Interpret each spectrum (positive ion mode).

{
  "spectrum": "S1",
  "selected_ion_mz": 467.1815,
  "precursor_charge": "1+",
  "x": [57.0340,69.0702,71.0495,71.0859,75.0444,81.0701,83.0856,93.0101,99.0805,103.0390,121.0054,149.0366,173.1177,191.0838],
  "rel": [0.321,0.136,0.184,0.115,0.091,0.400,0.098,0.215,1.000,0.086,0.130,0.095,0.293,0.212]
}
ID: Small ions: 173.1177 C9H17O3+, 103.0390 C4H7O3+, 99.0805 C6H11O+, 83.0856 C6H11+, 81.0701 C6H9+, 75.0444 C3H7O2+, 71.0859 C5H11+, 71.0495 C4H7O+, 69.0702 C5H9+, 57.0340 C3H5O+. Eluted at 194 s.

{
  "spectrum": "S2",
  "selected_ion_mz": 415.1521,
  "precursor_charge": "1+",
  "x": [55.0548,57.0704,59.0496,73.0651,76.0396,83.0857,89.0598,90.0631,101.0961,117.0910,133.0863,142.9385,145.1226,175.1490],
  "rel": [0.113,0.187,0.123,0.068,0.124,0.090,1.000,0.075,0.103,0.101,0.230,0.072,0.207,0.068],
  "annotation": ["C4H7+","C4H9+","C3H7O+","C4H9O+","","C6H11+","","","C6H13O+","C6H13O2+","","C2KO5+","C8H17O2+","C13H19+"]
}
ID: Best ion formula, uncertain: C21H28KO6+. Estimated probability 0.50. Eluted at 212 s.

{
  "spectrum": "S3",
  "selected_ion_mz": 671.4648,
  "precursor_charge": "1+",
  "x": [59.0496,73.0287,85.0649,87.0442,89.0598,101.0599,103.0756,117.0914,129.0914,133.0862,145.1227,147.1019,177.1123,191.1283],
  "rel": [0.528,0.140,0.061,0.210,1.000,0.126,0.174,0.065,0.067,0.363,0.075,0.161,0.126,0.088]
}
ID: Candidate ion formulas, none certain: C37H68O8P+, score 0.76. Top candidate: [M+H]+ of C37H67O8P. Under C37H68O8P+: fragment formulas: 191.1283 C9H19O4+, 147.1019 C7H15O3+, 145.1227 C8H17O2+, 129.0914 C7H13O2+, 117.0914 C6H13O2+, 103.0756 C5H11O2+, 101.0599 C5H9O2+, 87.0442 C4H7O2+, 85.0649 C5H9O+, 73.0287 C3H5O2+, 59.0496 C3H7O+. Eluted at 388 s.

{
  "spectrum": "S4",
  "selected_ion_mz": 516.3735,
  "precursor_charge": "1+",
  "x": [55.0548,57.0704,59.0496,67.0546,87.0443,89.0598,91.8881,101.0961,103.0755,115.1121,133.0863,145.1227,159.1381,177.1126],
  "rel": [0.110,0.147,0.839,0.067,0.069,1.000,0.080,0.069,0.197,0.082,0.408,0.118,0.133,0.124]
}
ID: Small ions: 159.1381 C9H19O2+, 145.1227 C8H17O2+, 133.0863 C6H13O3+, 115.1121 C7H15O+, 103.0755 C5H11O2+, 101.0961 C6H13O+, 89.0598 C4H9O2+, 87.0443 C4H7O2+, 67.0546 C5H7+, 59.0496 C3H7O+, 57.0704 C4H9+, 55.0548 C4H7+. Eluted at 233 s.

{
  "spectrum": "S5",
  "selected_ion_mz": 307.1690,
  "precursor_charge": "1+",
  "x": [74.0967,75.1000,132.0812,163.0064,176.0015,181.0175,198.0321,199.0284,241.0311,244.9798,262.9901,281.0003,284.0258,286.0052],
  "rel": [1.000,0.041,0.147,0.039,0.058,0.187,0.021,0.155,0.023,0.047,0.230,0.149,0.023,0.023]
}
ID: Small ions: 132.0812 C9H10N+, 74.0967 C4H12N+. Eluted at 138 s.

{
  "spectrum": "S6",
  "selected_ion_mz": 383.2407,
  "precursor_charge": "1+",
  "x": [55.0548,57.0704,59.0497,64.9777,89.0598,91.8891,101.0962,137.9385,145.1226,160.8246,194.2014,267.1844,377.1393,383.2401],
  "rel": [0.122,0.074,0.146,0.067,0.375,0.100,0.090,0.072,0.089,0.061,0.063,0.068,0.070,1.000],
  "annotation": ["C4H7+","C4H9+","C3H7O+","","C4H9O2+","","C6H13O+","","C8H17O2+","","","","","C19H36NaO6+ (precursor)"]
}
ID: Best ion formula, uncertain: C19H36NaO6+. This ion alone may not settle the call. Estimated probability 0.53. Eluted at 277 s.

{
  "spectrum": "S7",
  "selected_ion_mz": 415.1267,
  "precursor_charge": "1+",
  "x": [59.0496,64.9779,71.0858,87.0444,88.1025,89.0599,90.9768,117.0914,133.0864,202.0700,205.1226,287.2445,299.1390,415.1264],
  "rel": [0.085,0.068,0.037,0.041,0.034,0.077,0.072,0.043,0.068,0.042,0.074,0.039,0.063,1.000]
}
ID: Tentatively 7-Ethyl-10-hydroxycamptothecin, CCc1c2c(nc3ccc(O)cc13)-c1cc3c(c(=O)n1C2)COC(=O)C3(O)CC or a related isomer (C22H20N2O5, [M+Na]+). Eluted at 197 s.

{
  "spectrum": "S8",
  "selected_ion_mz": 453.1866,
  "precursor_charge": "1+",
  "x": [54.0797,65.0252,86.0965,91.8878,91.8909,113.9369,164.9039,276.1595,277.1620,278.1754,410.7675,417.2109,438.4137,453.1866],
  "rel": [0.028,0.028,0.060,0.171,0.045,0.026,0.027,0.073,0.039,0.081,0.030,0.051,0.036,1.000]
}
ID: Precursor loses HCl to 417.2109. Small ions: 86.0965 C5H12N+. Eluted at 186 s.

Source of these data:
Organism: Homo sapiens
Mass spectrometer: Q Exactive
Study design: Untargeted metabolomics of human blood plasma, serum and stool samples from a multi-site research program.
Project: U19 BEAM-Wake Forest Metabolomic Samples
